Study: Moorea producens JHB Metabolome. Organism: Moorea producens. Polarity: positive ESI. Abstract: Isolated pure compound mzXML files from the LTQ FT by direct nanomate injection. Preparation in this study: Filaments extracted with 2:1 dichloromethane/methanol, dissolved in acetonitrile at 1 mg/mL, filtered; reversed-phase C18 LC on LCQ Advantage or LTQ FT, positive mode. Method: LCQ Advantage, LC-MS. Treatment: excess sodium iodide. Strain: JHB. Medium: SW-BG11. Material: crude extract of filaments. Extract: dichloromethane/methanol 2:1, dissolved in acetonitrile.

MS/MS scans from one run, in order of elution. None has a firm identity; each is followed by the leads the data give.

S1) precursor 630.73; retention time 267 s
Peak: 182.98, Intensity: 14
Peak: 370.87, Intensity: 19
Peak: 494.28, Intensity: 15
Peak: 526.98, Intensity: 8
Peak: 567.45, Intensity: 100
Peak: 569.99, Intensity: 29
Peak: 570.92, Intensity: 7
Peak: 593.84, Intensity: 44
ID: Reads as inorganic or metal-containing ion.

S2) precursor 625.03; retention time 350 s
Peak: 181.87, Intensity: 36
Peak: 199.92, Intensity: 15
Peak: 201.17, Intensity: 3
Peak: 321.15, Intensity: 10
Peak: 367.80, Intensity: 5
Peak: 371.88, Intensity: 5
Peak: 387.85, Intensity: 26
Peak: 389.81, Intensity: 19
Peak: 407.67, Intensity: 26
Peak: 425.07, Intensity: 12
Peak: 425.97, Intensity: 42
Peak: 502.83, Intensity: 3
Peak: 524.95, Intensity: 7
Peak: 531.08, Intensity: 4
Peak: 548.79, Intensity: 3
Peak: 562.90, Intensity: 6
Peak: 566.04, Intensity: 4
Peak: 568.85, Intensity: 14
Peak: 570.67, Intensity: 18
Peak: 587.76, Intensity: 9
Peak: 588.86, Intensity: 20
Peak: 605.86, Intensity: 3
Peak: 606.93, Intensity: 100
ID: Reads as inorganic or metal-containing ion.

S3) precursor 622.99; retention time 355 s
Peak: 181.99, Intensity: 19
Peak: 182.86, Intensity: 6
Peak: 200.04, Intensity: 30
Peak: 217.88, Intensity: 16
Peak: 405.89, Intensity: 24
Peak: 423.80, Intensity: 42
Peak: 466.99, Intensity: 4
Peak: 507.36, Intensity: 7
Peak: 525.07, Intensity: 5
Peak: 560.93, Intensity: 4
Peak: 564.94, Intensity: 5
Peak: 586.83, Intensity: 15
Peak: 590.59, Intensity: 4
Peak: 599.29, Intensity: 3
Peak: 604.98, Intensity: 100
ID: Reads as inorganic or metal-containing ion.

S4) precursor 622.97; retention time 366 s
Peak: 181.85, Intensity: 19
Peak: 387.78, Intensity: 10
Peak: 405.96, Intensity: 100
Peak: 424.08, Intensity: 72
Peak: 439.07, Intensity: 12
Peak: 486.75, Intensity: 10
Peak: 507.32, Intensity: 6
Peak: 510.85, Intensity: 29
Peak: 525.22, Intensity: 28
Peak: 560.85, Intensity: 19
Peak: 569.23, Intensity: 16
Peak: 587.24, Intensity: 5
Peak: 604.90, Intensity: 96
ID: Reads as inorganic or metal-containing ion.

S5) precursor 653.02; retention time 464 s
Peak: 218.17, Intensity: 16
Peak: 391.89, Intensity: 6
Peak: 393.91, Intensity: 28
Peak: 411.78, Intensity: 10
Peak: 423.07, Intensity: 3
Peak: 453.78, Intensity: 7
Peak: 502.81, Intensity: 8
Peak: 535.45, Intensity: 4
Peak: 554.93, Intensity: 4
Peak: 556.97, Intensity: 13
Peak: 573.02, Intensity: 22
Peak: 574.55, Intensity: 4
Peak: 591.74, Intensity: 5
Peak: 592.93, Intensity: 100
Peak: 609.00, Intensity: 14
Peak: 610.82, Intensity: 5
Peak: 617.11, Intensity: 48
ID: Reads as inorganic or metal-containing ion.

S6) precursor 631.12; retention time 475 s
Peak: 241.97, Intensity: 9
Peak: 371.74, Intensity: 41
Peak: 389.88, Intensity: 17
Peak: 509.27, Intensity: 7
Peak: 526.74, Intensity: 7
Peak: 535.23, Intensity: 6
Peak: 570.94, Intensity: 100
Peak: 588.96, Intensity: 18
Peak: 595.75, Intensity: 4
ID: Reads as inorganic or metal-containing ion.

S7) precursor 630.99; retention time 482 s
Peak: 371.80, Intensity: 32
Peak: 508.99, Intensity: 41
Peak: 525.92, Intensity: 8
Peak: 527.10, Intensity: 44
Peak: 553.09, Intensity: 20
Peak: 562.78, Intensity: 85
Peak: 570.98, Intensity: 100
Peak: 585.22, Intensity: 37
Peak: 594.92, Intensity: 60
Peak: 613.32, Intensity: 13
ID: Reads as inorganic or metal-containing ion.

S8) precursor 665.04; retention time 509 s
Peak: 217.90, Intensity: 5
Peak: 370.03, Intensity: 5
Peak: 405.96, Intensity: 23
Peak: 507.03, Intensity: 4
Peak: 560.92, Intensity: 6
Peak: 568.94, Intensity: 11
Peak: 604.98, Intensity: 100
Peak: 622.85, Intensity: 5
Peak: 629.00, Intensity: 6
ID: Reads as inorganic or metal-containing ion.

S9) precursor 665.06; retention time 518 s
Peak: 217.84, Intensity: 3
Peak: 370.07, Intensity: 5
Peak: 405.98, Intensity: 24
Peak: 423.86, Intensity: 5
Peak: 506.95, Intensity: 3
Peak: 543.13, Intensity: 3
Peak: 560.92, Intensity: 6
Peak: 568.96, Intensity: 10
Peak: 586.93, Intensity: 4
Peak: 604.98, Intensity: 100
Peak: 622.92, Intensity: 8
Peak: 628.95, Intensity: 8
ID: Reads as inorganic or metal-containing ion.

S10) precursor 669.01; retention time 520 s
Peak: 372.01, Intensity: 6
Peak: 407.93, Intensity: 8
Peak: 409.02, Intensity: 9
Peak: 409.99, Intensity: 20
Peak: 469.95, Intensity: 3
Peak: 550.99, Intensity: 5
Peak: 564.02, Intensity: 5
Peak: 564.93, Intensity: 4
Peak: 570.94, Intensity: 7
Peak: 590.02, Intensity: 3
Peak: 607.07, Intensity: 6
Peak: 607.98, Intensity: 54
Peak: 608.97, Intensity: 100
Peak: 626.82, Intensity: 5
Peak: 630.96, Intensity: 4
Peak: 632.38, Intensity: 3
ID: Reads as inorganic or metal-containing ion.

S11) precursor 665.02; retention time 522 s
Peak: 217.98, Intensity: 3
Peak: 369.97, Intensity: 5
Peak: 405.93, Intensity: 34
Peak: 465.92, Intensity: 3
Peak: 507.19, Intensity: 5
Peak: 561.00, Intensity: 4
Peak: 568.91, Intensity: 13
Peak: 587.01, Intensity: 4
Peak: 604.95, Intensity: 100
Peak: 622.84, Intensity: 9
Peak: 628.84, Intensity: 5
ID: Reads as inorganic or metal-containing ion.

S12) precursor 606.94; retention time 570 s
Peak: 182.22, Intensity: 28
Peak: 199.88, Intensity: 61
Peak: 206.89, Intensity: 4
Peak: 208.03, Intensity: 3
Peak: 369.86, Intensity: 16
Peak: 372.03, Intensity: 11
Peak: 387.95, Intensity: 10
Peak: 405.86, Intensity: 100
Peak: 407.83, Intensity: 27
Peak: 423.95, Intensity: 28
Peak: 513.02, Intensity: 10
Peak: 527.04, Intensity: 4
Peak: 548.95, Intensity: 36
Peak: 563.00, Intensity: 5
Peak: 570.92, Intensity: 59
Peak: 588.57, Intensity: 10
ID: Reads as inorganic or metal-containing ion.

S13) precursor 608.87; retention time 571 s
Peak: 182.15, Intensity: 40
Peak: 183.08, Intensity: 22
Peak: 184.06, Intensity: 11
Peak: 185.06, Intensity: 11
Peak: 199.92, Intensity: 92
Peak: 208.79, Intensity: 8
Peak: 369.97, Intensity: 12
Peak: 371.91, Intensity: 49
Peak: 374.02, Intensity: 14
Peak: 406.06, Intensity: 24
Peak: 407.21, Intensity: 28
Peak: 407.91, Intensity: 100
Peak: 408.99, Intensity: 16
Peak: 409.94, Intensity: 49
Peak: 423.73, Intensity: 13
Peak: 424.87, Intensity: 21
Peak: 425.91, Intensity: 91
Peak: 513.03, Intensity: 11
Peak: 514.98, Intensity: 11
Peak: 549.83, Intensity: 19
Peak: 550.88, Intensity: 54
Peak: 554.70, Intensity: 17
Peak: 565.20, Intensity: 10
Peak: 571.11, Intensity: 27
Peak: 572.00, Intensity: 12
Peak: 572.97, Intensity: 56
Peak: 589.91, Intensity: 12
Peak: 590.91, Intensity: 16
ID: Reads as inorganic or metal-containing ion.

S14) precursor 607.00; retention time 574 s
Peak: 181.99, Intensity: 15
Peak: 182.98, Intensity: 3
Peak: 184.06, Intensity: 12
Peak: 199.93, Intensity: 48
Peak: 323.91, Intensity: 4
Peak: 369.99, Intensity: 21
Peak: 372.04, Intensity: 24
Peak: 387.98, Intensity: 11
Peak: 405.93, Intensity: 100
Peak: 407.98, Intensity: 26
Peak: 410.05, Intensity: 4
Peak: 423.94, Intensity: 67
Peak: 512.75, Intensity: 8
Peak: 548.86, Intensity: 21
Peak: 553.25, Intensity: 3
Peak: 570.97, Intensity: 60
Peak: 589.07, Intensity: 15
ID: Reads as inorganic or metal-containing ion.

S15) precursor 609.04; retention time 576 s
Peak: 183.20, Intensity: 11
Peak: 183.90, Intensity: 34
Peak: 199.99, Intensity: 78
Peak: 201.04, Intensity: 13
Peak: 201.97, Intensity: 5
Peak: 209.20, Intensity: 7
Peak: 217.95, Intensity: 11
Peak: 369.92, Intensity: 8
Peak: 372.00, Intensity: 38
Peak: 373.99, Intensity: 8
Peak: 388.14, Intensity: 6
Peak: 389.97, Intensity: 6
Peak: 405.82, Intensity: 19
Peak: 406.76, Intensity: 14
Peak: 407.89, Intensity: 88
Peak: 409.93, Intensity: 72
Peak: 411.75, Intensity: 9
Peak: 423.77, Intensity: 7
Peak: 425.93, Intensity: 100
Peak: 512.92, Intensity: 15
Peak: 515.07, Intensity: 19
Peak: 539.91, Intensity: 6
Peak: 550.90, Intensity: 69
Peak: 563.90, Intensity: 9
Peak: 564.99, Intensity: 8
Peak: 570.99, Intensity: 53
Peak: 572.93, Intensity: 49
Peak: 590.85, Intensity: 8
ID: Reads as inorganic or metal-containing ion.

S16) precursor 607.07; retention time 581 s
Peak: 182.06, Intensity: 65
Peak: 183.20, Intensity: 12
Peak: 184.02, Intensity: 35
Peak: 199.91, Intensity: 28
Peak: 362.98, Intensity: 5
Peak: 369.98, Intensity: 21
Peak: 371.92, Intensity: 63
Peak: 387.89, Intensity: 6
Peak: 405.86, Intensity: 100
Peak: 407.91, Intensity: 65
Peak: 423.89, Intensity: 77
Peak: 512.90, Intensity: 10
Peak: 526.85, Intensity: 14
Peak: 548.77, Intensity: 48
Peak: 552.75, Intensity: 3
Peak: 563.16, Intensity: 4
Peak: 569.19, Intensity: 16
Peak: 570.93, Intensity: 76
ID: Reads as inorganic or metal-containing ion.

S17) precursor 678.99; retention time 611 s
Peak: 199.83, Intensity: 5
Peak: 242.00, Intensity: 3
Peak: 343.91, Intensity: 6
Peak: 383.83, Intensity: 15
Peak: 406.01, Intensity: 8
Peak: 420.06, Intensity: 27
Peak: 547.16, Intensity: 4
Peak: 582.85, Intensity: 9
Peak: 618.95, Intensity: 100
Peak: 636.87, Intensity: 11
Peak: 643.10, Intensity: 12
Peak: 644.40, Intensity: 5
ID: Reads as inorganic or metal-containing ion.

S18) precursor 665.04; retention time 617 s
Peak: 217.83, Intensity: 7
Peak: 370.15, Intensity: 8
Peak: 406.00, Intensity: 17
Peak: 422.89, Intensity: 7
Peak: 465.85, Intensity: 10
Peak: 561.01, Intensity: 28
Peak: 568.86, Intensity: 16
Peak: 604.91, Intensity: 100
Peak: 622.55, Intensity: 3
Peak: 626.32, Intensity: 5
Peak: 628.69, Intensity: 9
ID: Reads as inorganic or metal-containing ion.

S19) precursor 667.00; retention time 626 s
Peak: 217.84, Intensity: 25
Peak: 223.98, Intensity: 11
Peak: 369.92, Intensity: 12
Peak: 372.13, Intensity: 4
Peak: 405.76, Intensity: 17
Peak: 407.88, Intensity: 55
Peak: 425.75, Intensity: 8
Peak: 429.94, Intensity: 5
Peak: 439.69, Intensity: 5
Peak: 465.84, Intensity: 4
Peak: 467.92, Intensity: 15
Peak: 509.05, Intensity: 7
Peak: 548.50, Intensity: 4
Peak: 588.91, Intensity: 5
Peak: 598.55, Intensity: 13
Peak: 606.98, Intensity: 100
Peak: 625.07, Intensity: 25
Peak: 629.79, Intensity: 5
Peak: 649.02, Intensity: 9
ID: Reads as inorganic or metal-containing ion.
